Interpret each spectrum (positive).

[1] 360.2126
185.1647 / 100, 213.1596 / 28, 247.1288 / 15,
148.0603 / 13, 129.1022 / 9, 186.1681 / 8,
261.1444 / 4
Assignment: C16H30N3O6+; most likely C16H29N3O6 as [M+H]+. No structure assigned. Class: Polypeptides. Estimated probability 1.00. Retention time: 36 s.
Candidates for C16H29N3O6 [M+H]+, with the chance of each: Leu-Val-Glu, CC(C)CC(N)C(=O)NC(C(=O)NC(CCC(=O)O)C(=O)O)C(C)C, p=7% | Ile-Val-Glu, CCC(C)C(N)C(=O)NC(C(=O)NC(CCC(=O)O)C(=O)O)C(C)C, p=5% | none of these, p=88%
Annotated peaks: 261.1444 C11H21N2O5+ loss of C5H9NO | 247.1288 C10H19N2O5+ | 213.1596 C11H21N2O2+ | 185.1647 C10H21N2O+ | 148.0603 C5H10NO4+

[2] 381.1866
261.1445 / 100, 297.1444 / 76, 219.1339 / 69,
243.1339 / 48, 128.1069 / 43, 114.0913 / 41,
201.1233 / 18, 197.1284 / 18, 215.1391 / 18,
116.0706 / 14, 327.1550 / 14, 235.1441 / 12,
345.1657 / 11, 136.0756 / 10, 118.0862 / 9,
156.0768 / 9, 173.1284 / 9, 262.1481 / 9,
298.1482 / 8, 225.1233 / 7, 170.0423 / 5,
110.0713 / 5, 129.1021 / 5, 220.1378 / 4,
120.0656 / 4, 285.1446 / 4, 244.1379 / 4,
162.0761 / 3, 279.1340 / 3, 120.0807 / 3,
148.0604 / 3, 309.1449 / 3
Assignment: Best ion formula, uncertain: C15H29N2O9+. Estimated probability 0.79. Retention time: 37 s.
Annotated peaks: 345.1657 C15H25N2O7+ loss of 2 H2O | 327.1550 C15H23N2O6+ loss of 3 H2O | 297.1444 C14H21N2O5+ loss of CH8O4 | 261.1445 C11H21N2O5+ | 243.1339 C11H19N2O4+ | 235.1441 C13H19N2O2+ | 219.1339 C9H19N2O4+ | 215.1391 C10H19N2O3+ | 201.1233 C9H17N2O3+ | 197.1284 C10H17N2O2+ | 173.1284 C8H17N2O2+ | 128.1069 C7H14NO+ | 118.0862 C5H12NO2+ | 116.0706 C5H10NO2+ | 114.0913 C6H12NO+

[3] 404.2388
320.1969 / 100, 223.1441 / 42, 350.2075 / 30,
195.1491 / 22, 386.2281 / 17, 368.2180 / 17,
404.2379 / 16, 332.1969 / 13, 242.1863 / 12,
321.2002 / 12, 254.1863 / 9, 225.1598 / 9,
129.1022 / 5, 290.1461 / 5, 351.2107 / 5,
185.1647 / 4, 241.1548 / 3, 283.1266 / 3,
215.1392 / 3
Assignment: C18H34N3O7+; most likely C18H33N3O7 as [M+H]+. No structure assigned. Estimated probability 0.81. Retention time: 37 s.
Annotated peaks: 404.2379 C18H34N3O7+ (precursor) | 386.2281 C18H32N3O6+ loss of H2O | 368.2180 C18H30N3O5+ loss of 2 H2O | 350.2075 C18H28N3O4+ loss of 3 H2O | 332.1969 C18H26N3O3+ loss of H8O4 | 320.1969 C17H26N3O3+ loss of CH8O4 | 254.1863 C13H24N3O2+ | 242.1863 C12H24N3O2+ | 225.1598 C12H21N2O2+ | 223.1441 C12H19N2O2+ | 195.1491 C11H19N2O+ | 185.1647 C10H21N2O+

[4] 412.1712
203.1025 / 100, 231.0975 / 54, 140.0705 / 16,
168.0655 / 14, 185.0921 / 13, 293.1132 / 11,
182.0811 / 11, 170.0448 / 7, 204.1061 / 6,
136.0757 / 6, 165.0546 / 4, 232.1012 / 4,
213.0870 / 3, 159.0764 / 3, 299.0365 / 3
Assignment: [M+H]+ of C18H25N3O8; a weak lead is Thr-Glu-Tyr, CC(O)C(N)C(=O)NC(CCC(=O)O)C(=O)NC(Cc1ccc(O)cc1)C(=O)O or something close to it. Estimated probability 0.52. Retention time: 37 s.
Candidates for C18H25N3O8 [M+H]+, with the chance of each: Thr-Glu-Tyr, CC(O)C(N)C(=O)NC(CCC(=O)O)C(=O)NC(Cc1ccc(O)cc1)C(=O)O, p=25% | none of these, p=75%
Annotated peaks: 293.1132 C14H17N2O5+ | 231.0975 C9H15N2O5+ | 203.1025 C8H15N2O4+ | 185.0921 C8H13N2O3+ | 182.0811 C9H12NO3+ | 170.0448 C7H8NO4+ | 168.0655 C8H10NO3+ | 165.0546 C9H9O3+ | 140.0705 C7H10NO2+

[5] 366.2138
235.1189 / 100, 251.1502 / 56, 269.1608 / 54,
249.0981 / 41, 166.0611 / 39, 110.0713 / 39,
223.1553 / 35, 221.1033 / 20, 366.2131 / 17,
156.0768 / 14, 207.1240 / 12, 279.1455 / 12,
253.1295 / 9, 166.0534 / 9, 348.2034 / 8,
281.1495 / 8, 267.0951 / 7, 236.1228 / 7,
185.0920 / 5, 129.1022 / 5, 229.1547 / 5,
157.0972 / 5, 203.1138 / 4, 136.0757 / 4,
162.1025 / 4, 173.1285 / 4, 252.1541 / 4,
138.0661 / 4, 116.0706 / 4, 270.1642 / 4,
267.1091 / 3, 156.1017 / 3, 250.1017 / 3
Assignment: [M+H]+ of C17H27N5O4; a weak lead is CCC(C)C(NC(=O)C(Cc1cnc[nH]1)NC(=O)C1CCCN1)C(=O)O or something close to it. Estimated probability 0.51. Retention time: 38 s.
Candidates for C17H27N5O4 [M+H]+, with the chance of each: CC(C)CC(NC(=O)C(Cc1cnc[nH]1)NC(=O)C1CCCN1)C(=O)O, p=11% | CCC(C)C(NC(=O)C(Cc1cnc[nH]1)NC(=O)C1CCCN1)C(=O)O, p=6% | none of these, p=83%
Annotated peaks: 366.2131 C17H28N5O4+ (precursor) | 348.2034 C17H26N5O3+ loss of H2O | 281.1495 C14H21N2O4+ loss of C3H7N3 | 279.1455 C13H19N4O3+ loss of C4H9NO | 269.1608 C12H21N4O3+ loss of C5H7NO | 253.1295 C11H17N4O3+ | 251.1502 C12H19N4O2+ | 249.0981 C11H13N4O3+ | 235.1189 C11H15N4O2+ | 229.1547 C11H21N2O3+ | 223.1553 C11H19N4O+ | 221.1033 C10H13N4O2+ | 207.1240 C10H15N4O+ | 203.1138 C7H15N4O3+ | 185.0920 C8H13N2O3+ | 173.1285 C8H17N2O2+ | 166.0611 C7H8N3O2+ | 162.1025 C9H12N3+ | 157.0972 C7H13N2O2+ | 156.0768 C6H10N3O2+ | 138.0661 C6H8N3O+ | 110.0713 C5H8N3+

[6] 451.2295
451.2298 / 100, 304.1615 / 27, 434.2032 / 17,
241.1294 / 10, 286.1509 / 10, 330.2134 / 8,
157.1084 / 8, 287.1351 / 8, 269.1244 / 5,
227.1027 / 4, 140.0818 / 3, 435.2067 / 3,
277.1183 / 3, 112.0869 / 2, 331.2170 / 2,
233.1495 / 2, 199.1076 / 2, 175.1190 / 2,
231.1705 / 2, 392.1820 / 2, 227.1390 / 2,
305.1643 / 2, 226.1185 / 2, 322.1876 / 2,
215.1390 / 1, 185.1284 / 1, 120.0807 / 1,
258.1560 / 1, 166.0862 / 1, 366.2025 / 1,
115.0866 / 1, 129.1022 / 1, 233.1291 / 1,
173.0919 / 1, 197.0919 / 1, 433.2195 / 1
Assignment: [M+H]+ of C20H30N6O6; a weak lead is Arg-Glu-Phe, NC(N)=NCCCC(N)C(=O)NC(CCC(=O)O)C(=O)NC(Cc1ccccc1)C(=O)O or something close to it. Estimated probability 0.52. Retention time: 38 s.
Candidates for C20H30N6O6 [M+H]+, with the chance of each: Arg-Glu-Phe, NC(N)=NCCCC(N)C(=O)NC(CCC(=O)O)C(=O)NC(Cc1ccccc1)C(=O)O, p=22% | none of these, p=78%
Annotated peaks: 451.2298 C20H31N6O6+ (precursor) | 434.2032 C20H28N5O6+ loss of NH3 | 392.1820 C19H26N3O6+ loss of CH5N3 | 330.2134 C14H28N5O4+ | 322.1876 C15H24N5O3+ | 304.1615 C11H22N5O5+ | 287.1351 C11H19N4O5+ | 286.1509 C11H20N5O4+ | 277.1183 C14H17N2O4+ | 269.1244 C11H17N4O4+ | 258.1560 C10H20N5O3+ | 241.1294 C10H17N4O3+ | 233.1495 C10H21N2O4+ | 231.1705 C11H23N2O3+ | 227.1390 C11H19N2O3+ | 227.1027 C10H15N2O4+ | 226.1185 C10H16N3O3+ | 215.1390 C10H19N2O3+ | 199.1076 C9H15N2O3+ | 185.1284 C9H17N2O2+ | 175.1190 C6H15N4O2+ | 166.0862 C9H12NO2+ | 157.1084 C6H13N4O+ | 140.0818 C6H10N3O+ | 112.0869 C5H10N3+

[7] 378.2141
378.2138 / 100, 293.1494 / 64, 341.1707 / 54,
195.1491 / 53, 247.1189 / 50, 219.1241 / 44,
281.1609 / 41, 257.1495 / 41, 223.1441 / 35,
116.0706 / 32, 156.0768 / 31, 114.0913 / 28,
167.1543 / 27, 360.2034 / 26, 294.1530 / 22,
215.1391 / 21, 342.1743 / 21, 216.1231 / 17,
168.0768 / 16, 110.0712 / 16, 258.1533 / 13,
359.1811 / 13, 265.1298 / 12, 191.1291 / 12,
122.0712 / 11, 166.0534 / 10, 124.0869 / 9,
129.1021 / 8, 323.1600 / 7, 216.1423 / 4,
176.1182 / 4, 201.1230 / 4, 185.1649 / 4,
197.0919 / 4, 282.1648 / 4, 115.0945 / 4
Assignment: Best ion formula, uncertain: C18H28N5O4+. A better scan would help confirm this. Estimated probability 0.86. Retention time: 39 s.
Annotated peaks: 378.2138 C18H28N5O4+ (precursor) | 360.2034 C18H26N5O3+ loss of H2O | 323.1600 C14H21N5O4+• | 293.1494 C15H21N2O4+ loss of C3H7N3 | 281.1609 C13H21N4O3+ loss of C5H7NO | 265.1298 C12H17N4O3+ | 257.1495 C12H21N2O4+ | 247.1189 C12H15N4O2+ | 223.1441 C12H19N2O2+ | 219.1241 C11H15N4O+ | 216.1231 C10H18NO4+ | 215.1391 C10H19N2O3+ | 201.1230 C9H17N2O3+ | 197.0919 C9H13N2O3+ | 195.1491 C11H19N2O+ | 191.1291 C10H15N4+ | 185.1649 C10H21N2O+ | 176.1182 C10H14N3+ | 168.0768 C7H10N3O2+ | 167.1543 C10H19N2+ | 166.0534 C11H6N2+• | 156.0768 C6H10N3O2+ | 124.0869 C6H10N3+ | 122.0712 C6H8N3+ | 116.0706 C5H10NO2+ | 114.0913 C6H12NO+ | 110.0712 C5H8N3+

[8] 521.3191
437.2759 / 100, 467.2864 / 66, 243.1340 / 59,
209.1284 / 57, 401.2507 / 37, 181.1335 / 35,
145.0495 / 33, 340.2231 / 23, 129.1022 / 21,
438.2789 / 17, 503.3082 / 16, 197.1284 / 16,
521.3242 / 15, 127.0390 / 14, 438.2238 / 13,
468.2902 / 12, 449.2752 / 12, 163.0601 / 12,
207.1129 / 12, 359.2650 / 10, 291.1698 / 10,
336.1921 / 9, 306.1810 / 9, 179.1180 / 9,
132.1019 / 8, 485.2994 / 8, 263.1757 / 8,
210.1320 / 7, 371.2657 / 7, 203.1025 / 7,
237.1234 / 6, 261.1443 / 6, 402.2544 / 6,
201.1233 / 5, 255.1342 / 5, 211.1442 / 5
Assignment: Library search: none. Formula candidates: C23H45N4O9+ 0.11. Neutral losses: H2O to 503.3082, 3 H2O to 467.2864, C6H10O5 to 359.2650. Low-mass fragments fit 132.1019 C6H14NO2+, 127.0390 C6H7O3+. Retention time: 39 s.

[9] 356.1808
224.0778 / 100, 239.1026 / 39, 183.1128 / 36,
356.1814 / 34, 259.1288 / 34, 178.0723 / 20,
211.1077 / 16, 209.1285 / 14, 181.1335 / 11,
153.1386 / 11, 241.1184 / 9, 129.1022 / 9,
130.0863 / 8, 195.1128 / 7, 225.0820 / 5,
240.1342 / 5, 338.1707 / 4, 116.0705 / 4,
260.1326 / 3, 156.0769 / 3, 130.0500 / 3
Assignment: C16H26N3O6+; most likely C16H25N3O6 as [M+H]+. No structure assigned. Estimated probability 0.98. Retention time: 41 s.
Annotated peaks: 356.1814 C16H26N3O6+ (precursor) | 338.1707 C16H24N3O5+ loss of H2O | 259.1288 C11H19N2O5+ loss of C5H7NO | 241.1184 C11H17N2O4+ | 240.1342 C11H18N3O3+ | 239.1026 C11H15N2O4+ | 211.1077 C10H15N2O3+ | 209.1285 C11H17N2O2+ | 195.1128 C10H15N2O2+ | 183.1128 C9H15N2O2+ | 181.1335 C10H17N2O+ | 153.1386 C9H17N2+ | 130.0863 C6H12NO2+ | 116.0705 C5H10NO2+

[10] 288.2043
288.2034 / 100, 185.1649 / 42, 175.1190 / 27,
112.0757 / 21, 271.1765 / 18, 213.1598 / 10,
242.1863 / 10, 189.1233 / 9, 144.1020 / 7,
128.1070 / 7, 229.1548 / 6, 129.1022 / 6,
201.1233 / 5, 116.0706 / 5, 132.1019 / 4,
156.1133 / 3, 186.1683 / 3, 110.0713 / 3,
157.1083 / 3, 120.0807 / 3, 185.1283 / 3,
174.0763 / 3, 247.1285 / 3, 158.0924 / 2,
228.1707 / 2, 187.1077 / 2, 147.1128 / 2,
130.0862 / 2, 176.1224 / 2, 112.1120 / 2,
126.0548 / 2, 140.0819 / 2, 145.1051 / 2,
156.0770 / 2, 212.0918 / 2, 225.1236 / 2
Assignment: Best ion formula, uncertain: C12H26N5O3+. Estimated probability 0.80. Retention time: 42 s.
Annotated peaks: 288.2034 C12H26N5O3+ (precursor) | 271.1765 C12H23N4O3+ loss of NH3 | 229.1548 C11H21N2O3+ loss of CH5N3 | 228.1707 C11H22N3O2+ loss of CH4N2O | 213.1598 C11H21N2O2+ loss of CH5N3O | 201.1233 C9H17N2O3+ loss of C3H9N3 | 189.1233 C8H17N2O3+ loss of C4H9N3 | 187.1077 C8H15N2O3+ | 185.1649 C10H21N2O+ | 185.1283 C9H17N2O2+ | 175.1190 C6H15N4O2+ | 158.0924 C6H12N3O2+ | 157.1083 C6H13N4O+ | 156.1133 C7H14N3O+ | 147.1128 C6H15N2O2+ | 144.1020 C7H14NO2+ | 132.1019 C6H14NO2+ | 130.0862 C6H12NO2+ | 128.1070 C7H14NO+ | 116.0706 C5H10NO2+ | 112.1120 C7H14N+ | 112.0757 C6H10NO+ | 110.0713 C5H8N3+

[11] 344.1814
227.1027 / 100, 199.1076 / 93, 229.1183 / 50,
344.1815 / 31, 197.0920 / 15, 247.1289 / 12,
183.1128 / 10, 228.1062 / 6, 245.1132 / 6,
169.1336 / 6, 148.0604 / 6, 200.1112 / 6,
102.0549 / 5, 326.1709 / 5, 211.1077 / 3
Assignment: [M+H]+ of C15H25N3O6; a weak lead is Pro-Glu-Val, CC(C)C(NC(=O)C(CCC(=O)O)NC(=O)C1CCCN1)C(=O)O or something close to it. Class: Carboxylic acids and derivatives. Estimated probability 0.62. Retention time: 43 s.
Candidates for C15H25N3O6 [M+H]+, with the chance of each: Pro-Glu-Val, CC(C)C(NC(=O)C(CCC(=O)O)NC(=O)C1CCCN1)C(=O)O, p=62% | none of these, p=38%
Annotated peaks: 344.1815 C15H26N3O6+ (precursor) | 326.1709 C15H24N3O5+ loss of H2O | 247.1289 C10H19N2O5+ loss of C5H7NO | 245.1132 C10H17N2O5+ loss of C5H9NO | 229.1183 C10H17N2O4+ | 227.1027 C10H15N2O4+ | 199.1076 C9H15N2O3+ | 197.0920 C9H13N2O3+ | 183.1128 C9H15N2O2+ | 169.1336 C9H17N2O+ | 148.0604 C5H10NO4+ | 102.0549 C4H8NO2+

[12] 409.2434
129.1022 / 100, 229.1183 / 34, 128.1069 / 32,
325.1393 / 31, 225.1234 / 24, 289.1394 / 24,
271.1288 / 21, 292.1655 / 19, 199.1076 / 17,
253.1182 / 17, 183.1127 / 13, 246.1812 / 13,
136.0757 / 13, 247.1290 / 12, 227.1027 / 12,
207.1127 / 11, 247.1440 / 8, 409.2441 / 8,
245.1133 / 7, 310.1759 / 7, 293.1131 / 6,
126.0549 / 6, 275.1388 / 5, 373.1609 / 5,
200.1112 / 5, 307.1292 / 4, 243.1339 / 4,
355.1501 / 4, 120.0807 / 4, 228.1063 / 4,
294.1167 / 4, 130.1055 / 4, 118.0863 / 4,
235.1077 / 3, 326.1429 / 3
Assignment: [M+H]+ of C20H32N4O5; a weak lead is Tyr-Lys-Val, CC(C)C(NC(=O)C(CCCCN)NC(=O)C(N)Cc1ccc(O)cc1)C(=O)O or something close to it. Estimated probability 0.52. Retention time: 47 s.
Candidates for C20H32N4O5 [M+H]+, with the chance of each: Tyr-Lys-Val, CC(C)C(NC(=O)C(CCCCN)NC(=O)C(N)Cc1ccc(O)cc1)C(=O)O, p=32% | none of these, p=68%
Annotated peaks: 409.2441 C20H33N4O5+ (precursor) | 310.1759 C15H24N3O4+ loss of C5H9NO | 307.1292 C15H19N2O5+ | 293.1131 C14H17N2O5+ | 292.1655 C15H22N3O3+ | 275.1388 C15H19N2O3+ | 271.1288 C12H19N2O5+ | 253.1182 C12H17N2O4+ | 247.1440 C14H19N2O2+ | 247.1290 C10H19N2O5+ | 246.1812 C11H24N3O3+ | 245.1133 C10H17N2O5+ | 243.1339 C11H19N2O4+ | 229.1183 C10H17N2O4+ | 227.1027 C10H15N2O4+ | 225.1234 C11H17N2O3+ | 207.1127 C11H15N2O2+ | 199.1076 C9H15N2O3+ | 183.1127 C9H15N2O2+ | 128.1069 C7H14NO+ | 126.0549 C6H8NO2+

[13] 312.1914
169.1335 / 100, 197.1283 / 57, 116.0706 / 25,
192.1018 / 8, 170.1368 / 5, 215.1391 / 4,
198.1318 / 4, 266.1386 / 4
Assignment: [M+H]+ of C15H25N3O4; a weak lead is Pro-Val-Pro, CC(C)C(NC(=O)C1CCCN1)C(=O)N1CCCC1C(=O)O or something close to it. Estimated probability 0.52. Retention time: 47 s.
Candidates for C15H25N3O4 [M+H]+, with the chance of each: Pro-Val-Pro, CC(C)C(NC(=O)C1CCCN1)C(=O)N1CCCC1C(=O)O, p=42% | Val-pro-pro, CC(C)C(N)C(=O)N1CCCC1C(=O)N1CCCC1C(=O)O, p=11% | none of these, p=47%
Annotated peaks: 215.1391 C10H19N2O3+ loss of C5H7NO | 197.1283 C10H17N2O2+ | 192.1018 C11H14NO2+ | 169.1335 C9H17N2O+ | 116.0706 C5H10NO2+

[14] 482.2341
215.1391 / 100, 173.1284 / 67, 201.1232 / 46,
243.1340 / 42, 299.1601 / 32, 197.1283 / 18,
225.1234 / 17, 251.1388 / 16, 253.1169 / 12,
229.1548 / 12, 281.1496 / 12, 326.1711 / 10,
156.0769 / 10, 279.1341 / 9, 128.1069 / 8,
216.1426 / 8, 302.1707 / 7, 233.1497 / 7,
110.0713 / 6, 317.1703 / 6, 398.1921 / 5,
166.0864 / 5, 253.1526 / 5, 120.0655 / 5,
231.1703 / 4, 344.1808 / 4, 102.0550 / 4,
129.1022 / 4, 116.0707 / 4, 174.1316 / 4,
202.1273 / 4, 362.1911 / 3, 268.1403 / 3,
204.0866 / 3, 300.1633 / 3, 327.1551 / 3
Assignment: Best ion formula, uncertain: C19H36N3O11+. Estimated probability 0.68. Retention time: 47 s.
Annotated peaks: 398.1921 C18H28N3O7+ loss of CH8O4 | 344.1808 C15H26N3O6+ | 317.1703 C14H25N2O6+ | 302.1707 C13H24N3O5+ | 299.1601 C14H23N2O5+ | 251.1388 C13H19N2O3+ | 243.1340 C11H19N2O4+ | 233.1497 C10H21N2O4+ | 231.1703 C11H23N2O3+ | 229.1548 C11H21N2O3+ | 225.1234 C11H17N2O3+ | 215.1391 C10H19N2O3+ | 201.1232 C9H17N2O3+ | 197.1283 C10H17N2O2+ | 173.1284 C8H17N2O2+ | 166.0864 C9H12NO2+ | 156.0769 C6H10N3O2+ | 128.1069 C7H14NO+ | 110.0713 C5H8N3+ | 102.0550 C4H8NO2+

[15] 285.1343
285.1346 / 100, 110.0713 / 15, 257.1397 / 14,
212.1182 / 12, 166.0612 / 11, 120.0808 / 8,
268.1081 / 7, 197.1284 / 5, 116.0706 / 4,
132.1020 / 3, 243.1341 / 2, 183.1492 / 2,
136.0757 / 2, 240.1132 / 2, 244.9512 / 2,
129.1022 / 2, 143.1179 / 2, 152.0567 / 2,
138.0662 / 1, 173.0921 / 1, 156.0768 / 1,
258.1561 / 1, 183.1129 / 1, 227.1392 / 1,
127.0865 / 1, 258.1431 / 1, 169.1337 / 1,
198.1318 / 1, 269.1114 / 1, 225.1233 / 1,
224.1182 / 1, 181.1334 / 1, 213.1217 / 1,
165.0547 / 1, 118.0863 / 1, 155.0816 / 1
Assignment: [M+H]+ of C15H16N4O2; a weak lead is CYCLO(-HIS-PHE), O=C1NC(Cc2cnc[nH]2)C(=O)NC1Cc1ccccc1 or something close to it. Class: Carboxylic acids and derivatives. Estimated probability 0.62. Retention time: 48 s.
Candidates, with the chance of each: CYCLO(-HIS-PHE), O=C1NC(Cc2cnc[nH]2)C(=O)NC1Cc1ccccc1 as [M+H]+, p=62% | Phe-his, NC(Cc1ccccc1)C(=O)NC(Cc1cnc[nH]1)C(=O)O as [M+H-H2O]+, p=7% | none of these, p=31%
Annotated peaks: 285.1346 C15H17N4O2+ (precursor) | 268.1081 C15H14N3O2+ loss of NH3 | 257.1397 C14H17N4O+ loss of CO | 240.1132 C14H14N3O+ loss of CH3NO | 224.1182 C14H14N3+ loss of CH3NO2 | 212.1182 C13H14N3+ loss of C2H3NO2 | 166.0612 C7H8N3O2+ | 156.0768 C6H10N3O2+ | 155.0816 C7H11N2O2+ | 138.0662 C6H8N3O+ | 127.0865 C6H11N2O+ | 118.0863 C5H12NO2+ | 116.0706 C5H10NO2+ | 110.0713 C5H8N3+

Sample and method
Sample origin: Mycobacterium sp. OK889
Instrument: Q Exactive
Sample metadata: strain: Mycobacterium sp. OK889; extract: methanol-water (1:1); material: culture supernatant; medium: R2A; method: C18 reverse phase, positive mode, Q Exactive
Title: Populus trees 153 microbial isolates
